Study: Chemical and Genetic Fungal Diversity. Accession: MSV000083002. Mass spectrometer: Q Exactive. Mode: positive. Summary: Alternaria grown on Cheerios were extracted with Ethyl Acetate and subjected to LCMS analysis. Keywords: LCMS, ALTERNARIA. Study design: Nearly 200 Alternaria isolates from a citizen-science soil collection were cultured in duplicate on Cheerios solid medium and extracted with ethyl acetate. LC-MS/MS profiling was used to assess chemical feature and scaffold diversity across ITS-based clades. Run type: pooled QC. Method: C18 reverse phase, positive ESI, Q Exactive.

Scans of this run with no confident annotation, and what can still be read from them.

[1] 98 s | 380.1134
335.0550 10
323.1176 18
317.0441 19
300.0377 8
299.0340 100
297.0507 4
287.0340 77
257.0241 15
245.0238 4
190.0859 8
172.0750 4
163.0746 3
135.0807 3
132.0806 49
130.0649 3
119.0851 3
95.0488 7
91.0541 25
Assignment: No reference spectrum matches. Formula: undetermined. Low-mass fragments fit 132.0806 C9H10N+, 95.0488 C6H7O+, 91.0541 C7H7+. Often a marker: 91.0541 (benzyl or tropylium); isomers are possible.

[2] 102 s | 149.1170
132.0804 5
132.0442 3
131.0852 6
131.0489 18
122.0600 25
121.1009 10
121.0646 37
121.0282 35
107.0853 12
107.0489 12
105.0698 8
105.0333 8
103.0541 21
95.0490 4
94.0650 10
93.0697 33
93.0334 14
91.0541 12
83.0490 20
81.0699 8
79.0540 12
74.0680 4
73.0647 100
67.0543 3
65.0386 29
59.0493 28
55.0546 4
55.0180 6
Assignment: Likely formula C7H16O3 ([M+H]+, ion C7H17O3+).

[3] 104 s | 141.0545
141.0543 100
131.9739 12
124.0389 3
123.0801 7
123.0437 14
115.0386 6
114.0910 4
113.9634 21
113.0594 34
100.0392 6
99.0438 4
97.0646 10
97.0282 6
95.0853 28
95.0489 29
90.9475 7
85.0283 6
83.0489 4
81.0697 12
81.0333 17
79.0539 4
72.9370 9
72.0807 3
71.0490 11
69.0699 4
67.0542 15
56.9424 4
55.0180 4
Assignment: Ion formula probably C7H9O3+.
Peak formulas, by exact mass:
141.0543 precursor
123.0437 C7H7O2+ (H2O lost)
115.0386 C5H7O3+ (C2H2 lost)
113.0594 C6H9O2+ (CO lost)
99.0438 C5H7O2+ (C2H2O lost)
97.0646 C6H9O+ (CO2 lost)
97.0282 C5H5O2+ (C2H4O lost)
95.0489 C6H7O+ (CH2O2 lost)
85.0283 C4H5O2+ (C3H4O lost)
83.0489 C5H7O+ (C2H2O2 lost)
81.0333 C5H5O+ (C2H4O2 lost)
79.0539 C6H7+ (CH2O3 lost)
71.0490 C4H7O+ (C3H2O2 lost)
69.0699 C5H9+ (C2O3 lost)
67.0542 C5H7+ (C2H2O3 lost)
55.0180 C3H3O+ (C4H6O2 lost)

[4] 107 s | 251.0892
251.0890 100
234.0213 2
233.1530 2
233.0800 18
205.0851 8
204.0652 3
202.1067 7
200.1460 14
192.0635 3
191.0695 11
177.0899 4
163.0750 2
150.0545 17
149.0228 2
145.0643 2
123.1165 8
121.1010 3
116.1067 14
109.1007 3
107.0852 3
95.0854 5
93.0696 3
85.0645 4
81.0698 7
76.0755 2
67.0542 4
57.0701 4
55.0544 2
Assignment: Ion formula probably C11H16NaO5+. This ion alone may not settle the call.

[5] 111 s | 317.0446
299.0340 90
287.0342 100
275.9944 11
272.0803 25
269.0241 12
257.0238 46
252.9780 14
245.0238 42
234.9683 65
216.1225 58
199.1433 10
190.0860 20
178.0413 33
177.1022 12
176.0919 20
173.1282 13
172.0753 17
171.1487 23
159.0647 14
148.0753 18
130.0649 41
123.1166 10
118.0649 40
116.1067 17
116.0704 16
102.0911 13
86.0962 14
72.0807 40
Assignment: Likely formula C13H14Cl2N2O3 ([M+H]+, ion C13H15Cl2N2O3+).
Peak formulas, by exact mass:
299.0340 C13H13Cl2N2O2+ (H2O lost)
287.0342 C12H13Cl2N2O2+ (CH2O lost)
269.0241 C12H11Cl2N2O+ (CH4O2 lost)
257.0238 C11H11Cl2N2O+ (C2H4O2 lost)
245.0238 C10H11Cl2N2O+ (C3H4O2 lost)
190.0860 C11H12NO2+
178.0413 C10H9ClN+
177.1022 C10H13N2O+
172.0753 C11H10NO+
148.0753 C9H10NO+
130.0649 C9H8N+
123.1166 C9H15+
118.0649 C8H8N+
116.0704 C5H10NO2+
102.0911 C5H12NO+
86.0962 C5H12N+
72.0807 C4H10N+

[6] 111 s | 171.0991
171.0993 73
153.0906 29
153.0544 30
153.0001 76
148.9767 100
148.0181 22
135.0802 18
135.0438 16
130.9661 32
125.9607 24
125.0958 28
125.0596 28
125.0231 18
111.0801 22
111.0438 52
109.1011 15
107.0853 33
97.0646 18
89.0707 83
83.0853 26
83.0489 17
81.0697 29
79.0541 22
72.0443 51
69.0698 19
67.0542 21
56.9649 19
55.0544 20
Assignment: Ion formula probably C12H12N+. The selected precursor is its M+1 isotope peak.

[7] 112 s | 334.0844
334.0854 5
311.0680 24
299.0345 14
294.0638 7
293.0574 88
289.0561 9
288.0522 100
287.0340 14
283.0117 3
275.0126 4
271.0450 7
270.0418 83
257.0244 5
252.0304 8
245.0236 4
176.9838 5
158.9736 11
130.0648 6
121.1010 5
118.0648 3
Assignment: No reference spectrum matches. Formula: undetermined. Low-mass fragments fit 130.0648 C9H8N+, 121.1010 C9H13+.

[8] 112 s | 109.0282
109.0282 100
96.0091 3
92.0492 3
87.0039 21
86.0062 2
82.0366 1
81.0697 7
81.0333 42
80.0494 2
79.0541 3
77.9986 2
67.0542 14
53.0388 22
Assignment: [M+H-H2O]+ of C6H6O3; best candidate, uncertain: 5-Hydroxymethyl-2-furancarboxaldehyde, O=Cc1ccc(CO)o1.
Peak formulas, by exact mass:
109.0282 precursor
81.0333 C5H5O+ (CO lost)
53.0388 C4H5+ (C2O2 lost)
Candidates, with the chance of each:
5-Hydroxymethyl-2-furancarboxaldehyde, O=Cc1ccc(CO)o1 as [M+H-H2O]+ (0.55)
1,4-benzoquinone, O=C1C=CC(=O)C=C1 as [M+H]+ (0.04)
not listed (0.41)

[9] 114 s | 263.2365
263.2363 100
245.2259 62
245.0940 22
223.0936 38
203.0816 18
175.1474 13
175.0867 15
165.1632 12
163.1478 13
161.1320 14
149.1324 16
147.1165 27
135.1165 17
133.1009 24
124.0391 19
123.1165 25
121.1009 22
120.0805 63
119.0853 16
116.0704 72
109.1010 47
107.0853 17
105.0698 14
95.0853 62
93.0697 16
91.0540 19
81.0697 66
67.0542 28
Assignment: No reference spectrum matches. Formula: undetermined. Mass differences fit H2O to 245.2259. Low-mass fragments fit 165.1632 C12H21+, 163.1478 C12H19+, 161.1320 C12H17+, 149.1324 C11H17+, 147.1165 C11H15+, 135.1165 C10H15+, 133.1009 C10H13+, 123.1165 C9H15+, 121.1009 C9H13+, 119.0853 C9H11+, 109.1010 C8H13+, 107.0853 C8H11+, 105.0698 C8H9+, 95.0853 C7H11+, 93.0697 C7H9+, 91.0540 C7H7+, 81.0697 C6H9+, 67.0542 C5H7+. Often a marker: 91.0540 (benzyl or tropylium); isomers are possible.

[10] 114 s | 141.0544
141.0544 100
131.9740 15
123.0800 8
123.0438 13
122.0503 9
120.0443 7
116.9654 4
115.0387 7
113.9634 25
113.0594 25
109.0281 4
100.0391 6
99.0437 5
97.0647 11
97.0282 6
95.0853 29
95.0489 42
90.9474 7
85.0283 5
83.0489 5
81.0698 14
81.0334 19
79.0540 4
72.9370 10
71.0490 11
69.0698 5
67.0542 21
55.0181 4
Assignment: Ion formula probably C7H9O3+.
Peak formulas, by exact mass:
141.0544 precursor
123.0438 C7H7O2+ (H2O lost)
115.0387 C5H7O3+ (C2H2 lost)
113.0594 C6H9O2+ (CO lost)
109.0281 C6H5O2+ (CH4O lost)
99.0437 C5H7O2+ (C2H2O lost)
97.0647 C6H9O+ (CO2 lost)
97.0282 C5H5O2+ (C2H4O lost)
95.0489 C6H7O+ (CH2O2 lost)
85.0283 C4H5O2+ (C3H4O lost)
83.0489 C5H7O+ (C2H2O2 lost)
81.0334 C5H5O+ (C2H4O2 lost)
79.0540 C6H7+ (CH2O3 lost)
71.0490 C4H7O+ (C3H2O2 lost)
69.0698 C5H9+ (C2O3 lost)
67.0542 C5H7+ (C2H2O3 lost)
55.0181 C3H3O+ (C4H6O2 lost)

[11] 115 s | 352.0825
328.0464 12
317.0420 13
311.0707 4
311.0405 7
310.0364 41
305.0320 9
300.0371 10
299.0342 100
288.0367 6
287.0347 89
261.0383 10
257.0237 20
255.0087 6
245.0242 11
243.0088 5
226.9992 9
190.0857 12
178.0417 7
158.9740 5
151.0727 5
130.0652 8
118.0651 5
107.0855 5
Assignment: Likely formula C13H16Cl2N2O4 ([M+NH4]+, ion C13H20Cl2N3O4+).
Peak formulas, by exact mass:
299.0342 C13H13Cl2N2O2+ (2 H2O + NH3 lost)
287.0347 C12H13Cl2N2O2+ (CH7NO2 lost)
257.0237 C11H11Cl2N2O+ (C2H9NO3 lost)
255.0087 C11H9Cl2N2O+ (C2H11NO3 lost)
245.0242 C10H11Cl2N2O+
243.0088 C10H9Cl2N2O+
190.0857 C11H12NO2+
178.0417 C10H9ClN+
130.0652 C9H8N+
118.0651 C8H8N+
107.0855 C8H11+
Candidates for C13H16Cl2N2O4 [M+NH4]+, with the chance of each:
CC(=O)Nc1ccc(C(O)C(CO)NC(=O)C(Cl)Cl)cc1 (0.43)
not listed (0.57)

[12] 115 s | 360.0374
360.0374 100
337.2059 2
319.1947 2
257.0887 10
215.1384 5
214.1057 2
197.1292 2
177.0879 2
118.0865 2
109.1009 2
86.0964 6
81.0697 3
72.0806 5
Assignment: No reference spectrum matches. Formula: undetermined. Low-mass fragments fit 118.0865 C5H12NO2+, 109.1009 C8H13+, 86.0964 C5H12N+, 81.0697 C6H9+, 72.0806 C4H10N+. Often a marker: 86.0964 (leucine or isoleucine immonium); isomers are possible.

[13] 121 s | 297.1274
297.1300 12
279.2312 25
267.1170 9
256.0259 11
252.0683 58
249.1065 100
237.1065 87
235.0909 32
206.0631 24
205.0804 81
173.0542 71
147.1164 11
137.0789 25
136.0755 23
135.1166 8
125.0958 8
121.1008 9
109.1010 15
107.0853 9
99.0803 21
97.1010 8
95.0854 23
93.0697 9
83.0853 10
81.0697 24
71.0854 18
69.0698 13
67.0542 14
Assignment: Ion formula probably C9H18N6NaO4+.
Peak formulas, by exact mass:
297.1300 precursor
267.1170 C8H16N6NaO3+ (CH2O lost)
249.1065 C8H14N6NaO2+ (CH4O2 lost)
237.1065 C7H14N6NaO2+ (C2H4O2 lost)
235.0909 C7H12N6NaO2+ (C2H6O2 lost)
205.0804 C6H10N6NaO+ (C3H8O3 lost)
137.0789 C4H10N4Na+
71.0854 C5H11+
69.0698 C5H9+
67.0542 C5H7+
Candidates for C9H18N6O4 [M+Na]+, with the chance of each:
COCNc1nc(NCOC)nc(N(CO)CO)n1 (0.08)
COCN(COC)c1nc(N)nc(N(CO)CO)n1 (0.07)
COCN(CO)c1nc(N)nc(N(CO)COC)n1 (in silico) (0.07)
not listed (0.78)

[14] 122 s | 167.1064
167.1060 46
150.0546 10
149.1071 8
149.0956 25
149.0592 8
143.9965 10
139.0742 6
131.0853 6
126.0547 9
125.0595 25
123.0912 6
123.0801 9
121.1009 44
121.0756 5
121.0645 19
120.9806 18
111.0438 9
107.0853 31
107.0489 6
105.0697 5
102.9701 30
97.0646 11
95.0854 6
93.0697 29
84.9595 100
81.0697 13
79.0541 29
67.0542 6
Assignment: Likely formula C10H14O2 ([M+H]+, ion C10H15O2+).
Peak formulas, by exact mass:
167.1060 precursor
149.0956 C10H13O+ (H2O lost)
139.0742 C8H11O2+ (C2H4 lost)
131.0853 C10H11+ (2 H2O lost)
125.0595 C7H9O2+ (C3H6 lost)
123.0801 C8H11O+ (C2H4O lost)
121.1009 C9H13+ (CH2O2 lost)
121.0645 C8H9O+ (C2H6O lost)
111.0438 C6H7O2+ (C4H8 lost)
107.0853 C8H11+ (C2H4O2 lost)
107.0489 C7H7O+ (C3H8O lost)
105.0697 C8H9+ (C2H6O2 lost)
97.0646 C6H9O+ (C4H6O lost)
95.0854 C7H11+ (C3H4O2 lost)
93.0697 C7H9+ (C3H6O2 lost)
81.0697 C6H9+ (C4H6O2 lost)
79.0541 C6H7+ (C4H8O2 lost)
67.0542 C5H7+

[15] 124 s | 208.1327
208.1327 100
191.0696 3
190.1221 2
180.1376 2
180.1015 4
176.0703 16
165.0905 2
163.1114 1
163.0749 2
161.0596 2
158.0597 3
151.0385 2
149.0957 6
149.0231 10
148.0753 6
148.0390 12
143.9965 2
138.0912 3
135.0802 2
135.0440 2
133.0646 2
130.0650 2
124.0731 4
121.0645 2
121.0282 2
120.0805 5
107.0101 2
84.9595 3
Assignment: Composition C12H18NO2+; not identified further. A better scan would help confirm this.

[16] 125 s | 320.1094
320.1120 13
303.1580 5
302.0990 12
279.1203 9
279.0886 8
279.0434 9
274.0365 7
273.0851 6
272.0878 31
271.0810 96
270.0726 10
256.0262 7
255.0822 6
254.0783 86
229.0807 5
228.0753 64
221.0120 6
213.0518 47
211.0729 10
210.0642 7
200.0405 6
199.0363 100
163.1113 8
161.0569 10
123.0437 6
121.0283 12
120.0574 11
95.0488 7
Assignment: Likely formula C14H19NO6 ([M+Na]+, ion C14H19NNaO6+).
Peak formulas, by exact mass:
320.1120 precursor
302.0990 C14H17NNaO5+ (H2O lost)
272.0878 C13H15NNaO4+ (CH4O2 lost)
228.0753 C12H13NaO3+•
213.0518 C11H10NaO3+
211.0729 C12H12NaO2+
199.0363 C10H8NaO3+
163.1113 C11H15O+
161.0569 C8H10NaO2+
123.0437 C7H7O2+
121.0283 C7H5O2+
120.0574 C8H8O+•
95.0488 C6H7O+

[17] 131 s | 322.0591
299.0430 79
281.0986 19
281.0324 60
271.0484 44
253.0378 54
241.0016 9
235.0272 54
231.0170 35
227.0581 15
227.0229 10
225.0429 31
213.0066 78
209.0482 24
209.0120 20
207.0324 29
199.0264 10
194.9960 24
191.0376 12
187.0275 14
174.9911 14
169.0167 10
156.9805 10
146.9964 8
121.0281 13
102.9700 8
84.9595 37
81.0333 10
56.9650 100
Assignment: Probably not a sample metabolite as such: calcium adduct ion, CaC13H16NO6+.

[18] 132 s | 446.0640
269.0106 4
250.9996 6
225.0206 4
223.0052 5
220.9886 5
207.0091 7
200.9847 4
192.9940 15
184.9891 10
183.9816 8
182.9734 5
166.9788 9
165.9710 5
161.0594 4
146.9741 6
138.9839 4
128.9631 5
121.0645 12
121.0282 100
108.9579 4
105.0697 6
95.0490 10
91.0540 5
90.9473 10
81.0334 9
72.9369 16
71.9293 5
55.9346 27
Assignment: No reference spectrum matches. Candidate ion formulas, none certain: C19H16N3O8S+ (score 0.51, explains 78%). Assuming C19H16N3O8S+: fragment formulas: 269.0106 C11H9O6S+, 250.9996 C11H7O5S+, 225.0206 C10H9O4S+, 223.0052 C10H7O4S+, 184.9891 C7H5O4S+, 146.9741 C4H3O4S+, 128.9631 C4HO3S+, 121.0645 C8H9O+, 121.0282 C7H5O2+, 105.0697 C8H9+, 95.0490 C6H7O+, 91.0540 C7H7+, 81.0334 C5H5O+.

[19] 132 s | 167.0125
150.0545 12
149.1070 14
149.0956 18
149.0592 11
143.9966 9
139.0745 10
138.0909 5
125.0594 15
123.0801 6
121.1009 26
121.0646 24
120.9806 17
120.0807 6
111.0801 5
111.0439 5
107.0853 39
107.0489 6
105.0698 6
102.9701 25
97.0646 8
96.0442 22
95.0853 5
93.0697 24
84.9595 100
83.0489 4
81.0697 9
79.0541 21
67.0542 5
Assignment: Probably not a sample metabolite as such: calcium adduct ion, CaC5H7N2O2+. A better scan would help confirm this.
